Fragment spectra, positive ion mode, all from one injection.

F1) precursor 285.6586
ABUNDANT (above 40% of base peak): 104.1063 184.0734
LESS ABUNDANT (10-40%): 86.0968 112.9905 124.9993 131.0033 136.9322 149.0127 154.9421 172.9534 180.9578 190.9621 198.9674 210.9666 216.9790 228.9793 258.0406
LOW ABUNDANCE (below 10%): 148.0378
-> Reads as inorganic or metal-containing ion. A better scan would help confirm this. Retention 386 s.

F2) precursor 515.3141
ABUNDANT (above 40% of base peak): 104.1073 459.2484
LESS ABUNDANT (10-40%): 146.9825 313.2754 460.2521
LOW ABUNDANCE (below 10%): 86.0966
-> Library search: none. No formula scored well. Low-mass fragments fit 104.1073 C5H14NO+, 86.0966 C5H12N+. Possible markers: 104.1073 (choline). Retention 387 s.

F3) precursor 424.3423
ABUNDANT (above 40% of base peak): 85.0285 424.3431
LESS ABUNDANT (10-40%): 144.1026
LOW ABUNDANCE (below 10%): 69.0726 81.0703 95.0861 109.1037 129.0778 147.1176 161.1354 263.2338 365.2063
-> Composition C25H46NO4+; not identified further. Class: Fatty Acyls. Retention 395 s.
Annotated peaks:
  81.0703: C6H9+
  85.0285: C4H5O2+
  95.0861: C7H11+
  144.1026: C7H14NO2+
  147.1176: C11H15+
  424.3431: precursor

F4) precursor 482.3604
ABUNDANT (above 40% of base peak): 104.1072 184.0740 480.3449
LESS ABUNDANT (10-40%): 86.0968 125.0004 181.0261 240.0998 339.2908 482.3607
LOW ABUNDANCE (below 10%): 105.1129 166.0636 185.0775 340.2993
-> Probably LPC O-16:0, C24H52NO6P, as [M+H]+. Retention 396 s.
Annotated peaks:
  86.0968: C5H12N+
  104.1072: C5H14NO+
  125.0004: C2H6O4P+
  166.0636: C5H13NO3P+
  181.0261: C5H10O5P+
  184.0740: C5H15NO4P+
  240.0998: C8H19NO5P+
  339.2908: C21H39O3+
  482.3607: precursor

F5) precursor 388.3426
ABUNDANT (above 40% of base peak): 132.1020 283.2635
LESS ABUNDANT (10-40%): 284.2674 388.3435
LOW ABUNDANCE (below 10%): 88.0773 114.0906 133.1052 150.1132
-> [M+H]+ of C22H45NO4; probably 2-[bis(2-hydroxyethyl)amino]ethyl hexadecanoate, CCCCCCCCCCCCCCCC(=O)OCCN(CCO)CCO or a near isomer. Class: Fatty Acyls. Retention 401 s.
Chance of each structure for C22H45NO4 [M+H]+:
  2-[bis(2-hydroxyethyl)amino]ethyl hexadecanoate, CCCCCCCCCCCCCCCC(=O)OCCN(CCO)CCO: 0.71
  other: 0.29
Annotated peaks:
  132.1020: C6H14NO2+
  150.1132: C6H16NO3+
  283.2635: C18H35O2+
  388.3435: precursor

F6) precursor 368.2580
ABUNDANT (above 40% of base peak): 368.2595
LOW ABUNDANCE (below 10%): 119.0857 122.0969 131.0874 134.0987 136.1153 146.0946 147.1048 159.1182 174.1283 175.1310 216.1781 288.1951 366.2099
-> Tentative composition C24H34NO2+. Retention 402 s.
Chance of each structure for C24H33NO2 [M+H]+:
  CCC12CCC3C4CCC(=N)C=C4CC(C)C3C1C1CC1C21CCC(=O)O1: 0.22
  CCC12CCC3C4CCC(=NC)C=C4CC(C)C3C1CCC21C=CC(=O)O1: 0.17
  CCC1CC2=CC(=N)CCC2C2CCC3(CC)C(CCC34C=CC(=O)O4)C12: 0.15
  CC1C2=CC(=N)CCC2C2CCC3(C)C(C4CC4C34CCC(=O)O4)C2C1C: 0.13
  other: 0.33
Annotated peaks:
  119.0857: C9H11+
  122.0969: C8H12N+
  147.1048: C10H13N+•
  159.1182: C12H15+
  174.1283: C12H16N+
  288.1951: C18H26NO2+
  368.2595: precursor

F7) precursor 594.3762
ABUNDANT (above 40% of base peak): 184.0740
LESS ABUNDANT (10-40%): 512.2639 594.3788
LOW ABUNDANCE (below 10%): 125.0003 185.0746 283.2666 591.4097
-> Tentatively the lipid PC 21:1;O (C29H56NO9P, [M+H]+). Retention 410 s.
Annotated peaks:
  125.0003: C2H6O4P+
  184.0740: C5H15NO4P+
  594.3788: precursor

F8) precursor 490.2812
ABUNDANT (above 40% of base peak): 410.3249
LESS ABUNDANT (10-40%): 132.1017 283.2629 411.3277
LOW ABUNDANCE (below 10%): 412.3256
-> Likely formula C22H45NO7S ([M+Na]+, ion C22H45NNaO7S+). Retention 414 s.
Chance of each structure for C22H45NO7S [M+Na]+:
  CCCCCCCCCCCCCCCC(=O)OCCN(CCO)CCOS(=O)(=O)O (in silico): 0.20
  other: 0.80
Annotated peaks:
  132.1017: C6H14NO2+
  283.2629: C18H35O2+
  410.3249: C22H45NNaO4+

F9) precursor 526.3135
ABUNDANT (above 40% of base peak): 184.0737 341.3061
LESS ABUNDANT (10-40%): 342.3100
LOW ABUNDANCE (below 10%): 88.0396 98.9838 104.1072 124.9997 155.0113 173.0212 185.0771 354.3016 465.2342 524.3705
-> Tentatively the lipid LPS 18:0 (C24H48NO9P, [M+H]+). Retention 419 s.
Annotated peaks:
  88.0396: C3H6NO2+
  98.9838: H4O4P+
  104.1072: C5H14NO+
  124.9997: C2H6O4P+
  155.0113: C3H8O5P+
  173.0212: C3H10O6P+
  184.0737: C5H15NO4P+
  341.3061: C21H41O3+
  354.3016: C21H40NO3+

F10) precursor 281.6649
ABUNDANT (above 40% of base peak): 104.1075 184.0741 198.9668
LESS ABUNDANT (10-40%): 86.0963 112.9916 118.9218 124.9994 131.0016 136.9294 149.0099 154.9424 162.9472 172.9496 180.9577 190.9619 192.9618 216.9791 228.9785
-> Reads as inorganic or metal-containing ion. A better scan would help confirm this. Retention 425 s.

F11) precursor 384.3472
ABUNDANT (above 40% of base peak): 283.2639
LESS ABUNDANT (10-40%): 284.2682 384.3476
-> Tentative composition C23H46NO3+. Retention 426 s.
Annotated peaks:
  283.2639: C18H35O2+
  384.3476: precursor

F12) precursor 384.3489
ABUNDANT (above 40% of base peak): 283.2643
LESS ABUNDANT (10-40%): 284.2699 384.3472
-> Tentative composition C23H46NO3+. Retention 427 s.
Annotated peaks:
  283.2643: C18H35O2+
  384.3472: precursor

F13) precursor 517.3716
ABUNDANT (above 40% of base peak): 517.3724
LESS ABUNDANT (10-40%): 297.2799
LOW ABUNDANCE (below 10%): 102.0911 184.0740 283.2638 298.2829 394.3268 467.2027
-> Tentative composition C26H54NaO8+. Another ion of the same compound would help confirm this. Retention 431 s.
Annotated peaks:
  283.2638: C18H35O2+
  297.2799: C19H37O2+
  517.3724: precursor

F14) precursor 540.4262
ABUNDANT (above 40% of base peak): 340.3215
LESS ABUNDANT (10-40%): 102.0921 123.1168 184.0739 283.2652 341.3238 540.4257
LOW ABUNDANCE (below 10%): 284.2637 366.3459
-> Likely formula C31H57NO6 ([M+H]+, ion C31H58NO6+). Class: Fatty Acyls. Retention 438 s.
Chance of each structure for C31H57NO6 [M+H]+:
  CCCCCCCCCCCCCCCC(=O)OCCN1C(C)(C)CC(OC(=O)CCC(=O)O)CC1(C)C (in silico): 0.23
  other: 0.77
Annotated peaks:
  102.0921: C5H12NO+
  123.1168: C9H15+
  184.0739: C9H12O4+•
  283.2652: C18H35O2+
  340.3215: C21H42NO2+
  540.4257: precursor

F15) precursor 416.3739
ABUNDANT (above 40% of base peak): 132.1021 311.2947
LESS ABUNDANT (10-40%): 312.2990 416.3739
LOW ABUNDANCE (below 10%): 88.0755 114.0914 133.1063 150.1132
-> Tentatively CCCCCCCCCCCCCCCCCC(=O)OCCN(CCO)CCO or a related isomer (C24H49NO4, [M+H]+). Class: Fatty Acyls. Retention 440 s.
Chance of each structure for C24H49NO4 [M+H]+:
  CCCCCCCCCCCCCCCCCC(=O)OCCN(CCO)CCO: 0.63
  other: 0.37
Annotated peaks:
  88.0755: C4H10NO+
  114.0914: C6H12NO+
  132.1021: C6H14NO2+
  150.1132: C6H16NO3+
  311.2947: C20H39O2+
  416.3739: precursor

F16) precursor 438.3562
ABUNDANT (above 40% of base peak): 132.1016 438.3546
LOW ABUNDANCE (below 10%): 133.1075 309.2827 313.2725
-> Tentatively CCCCCCCCCCCCCCCCCC(=O)OCCN(CCO)CCO or a related isomer (C24H49NO4, [M+Na]+). Retention 440 s.
Chance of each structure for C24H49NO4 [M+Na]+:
  CCCCCCCCCCCCCCCCCC(=O)OCCN(CCO)CCO: 0.70
  other: 0.30
Annotated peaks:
  132.1016: C6H14NO2+
  438.3546: precursor

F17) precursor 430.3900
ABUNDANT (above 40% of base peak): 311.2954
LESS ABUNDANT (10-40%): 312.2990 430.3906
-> Tentatively bis(2-hydroxyethyl)-methyl-(2-octadecanoyloxyethyl)azanium, CCCCCCCCCCCCCCCCCC(=O)OCC[N+](C)(CCO)CCO or a related isomer (C25H52NO4, [M]+). Retention 443 s.
Chance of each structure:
  bis(2-hydroxyethyl)-methyl-(2-octadecanoyloxyethyl)azanium, CCCCCCCCCCCCCCCCCC(=O)OCC[N+](C)(CCO)CCO as [M]+: 0.62
  2-(2-prop-2-enoxyethoxy)ethyl octadecanoate, C=CCOCCOCCOC(=O)CCCCCCCCCCCCCCCCC as [M+NH4]+: 0.04
  2-[2-[2-(methylamino)ethoxy]ethoxy]ethyl octadecanoate, CCCCCCCCCCCCCCCCCC(=O)OCCOCCOCCNC as [M+H]+: 0.03
  other: 0.31
Annotated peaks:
  311.2954: C20H39O2+
  430.3906: precursor

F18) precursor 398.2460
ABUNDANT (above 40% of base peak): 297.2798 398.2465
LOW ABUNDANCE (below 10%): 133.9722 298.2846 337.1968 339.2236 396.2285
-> Composition C26H33NNaO+; not identified further. Another ion of the same compound would help confirm this. Retention 447 s.

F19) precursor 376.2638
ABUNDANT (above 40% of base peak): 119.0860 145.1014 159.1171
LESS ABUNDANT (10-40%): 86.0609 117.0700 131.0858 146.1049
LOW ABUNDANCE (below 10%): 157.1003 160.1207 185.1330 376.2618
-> Likely formula C26H33NO ([M+H]+, ion C26H34NO+). Retention 448 s.
Annotated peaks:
  86.0609: C4H8NO+
  117.0700: C9H9+
  119.0860: C9H11+
  131.0858: C10H11+
  145.1014: C11H13+
  159.1171: C12H15+
  185.1330: C14H17+
  376.2618: precursor

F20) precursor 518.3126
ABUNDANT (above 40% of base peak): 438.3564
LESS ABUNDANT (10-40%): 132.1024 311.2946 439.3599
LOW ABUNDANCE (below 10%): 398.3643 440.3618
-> Likely formula C24H49NO7S ([M+Na]+, ion C24H49NNaO7S+). Retention 452 s.
Chance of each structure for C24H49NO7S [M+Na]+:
  CCCCCCCCCCCCCCCCCC(=O)OCCN(CCO)CCOS(=O)(=O)O (in silico): 0.21
  other: 0.79
Annotated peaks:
  132.1024: C6H14NO2+
  311.2946: C20H39O2+
  438.3564: C24H49NNaO4+

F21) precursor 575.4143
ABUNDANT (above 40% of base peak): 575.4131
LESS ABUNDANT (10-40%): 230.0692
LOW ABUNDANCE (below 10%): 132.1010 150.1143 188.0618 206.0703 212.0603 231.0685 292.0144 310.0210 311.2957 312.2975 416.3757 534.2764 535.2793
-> Composition C29H60NaO9+; not identified further. Another ion of the same compound would help confirm this. Retention 452 s.

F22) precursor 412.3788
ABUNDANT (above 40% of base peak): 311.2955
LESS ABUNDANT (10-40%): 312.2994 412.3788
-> Tentative composition C25H50NO3+. Retention 468 s.
Chance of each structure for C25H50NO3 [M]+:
  2-(4-methylmorpholin-4-ium-4-yl)ethyl octadecanoate, CCCCCCCCCCCCCCCCCC(=O)OCC[N+]1(C)CCOCC1: 0.24
  other: 0.76
Annotated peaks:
  311.2955: C20H39O2+
  412.3788: precursor

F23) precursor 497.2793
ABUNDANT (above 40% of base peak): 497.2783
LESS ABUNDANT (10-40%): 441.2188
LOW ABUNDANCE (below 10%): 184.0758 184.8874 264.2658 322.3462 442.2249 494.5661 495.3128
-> [M+H]+ of C24H40N4O5S; best candidate, uncertain: Cc1c(C)c(S(=O)(=O)NC(N)=NCCCC(N)C(=O)OC(C)(C)C)c(C)c2c1OC(C)(C)CC2. A better scan would help confirm this. Retention 469 s.
Chance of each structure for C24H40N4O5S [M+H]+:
  Cc1c(C)c(S(=O)(=O)NC(N)=NCCCC(N)C(=O)OC(C)(C)C)c(C)c2c1OC(C)(C)CC2: 0.53
  other: 0.47
Annotated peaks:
  441.2188: C20H33N4O5S+
  497.2783: precursor

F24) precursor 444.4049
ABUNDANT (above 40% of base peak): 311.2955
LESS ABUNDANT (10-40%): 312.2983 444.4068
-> Tentative composition C26H54NO4+. Retention 471 s.
Chance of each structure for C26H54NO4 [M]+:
  CCCCCCCCCCCCCCCCCC(=O)OCC[N+](C)(C)CCOCCO (in silico): 0.11
  other: 0.89
Annotated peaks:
  311.2955: C20H39O2+
  444.4068: precursor

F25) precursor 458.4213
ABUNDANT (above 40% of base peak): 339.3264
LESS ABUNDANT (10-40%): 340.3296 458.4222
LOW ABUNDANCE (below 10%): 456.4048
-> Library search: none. Candidate ion formulas, none certain: C27H56NO4+ 0.66. Retention 488 s.

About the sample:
Species: Mus musculus
Mass spectrometer: impact
Preparation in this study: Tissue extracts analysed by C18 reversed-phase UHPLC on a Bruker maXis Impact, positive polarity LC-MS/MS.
Treatment: Candida colonization
Method: C18 RP-UHPLC positive maXis Impact
Material: cervix
Accession: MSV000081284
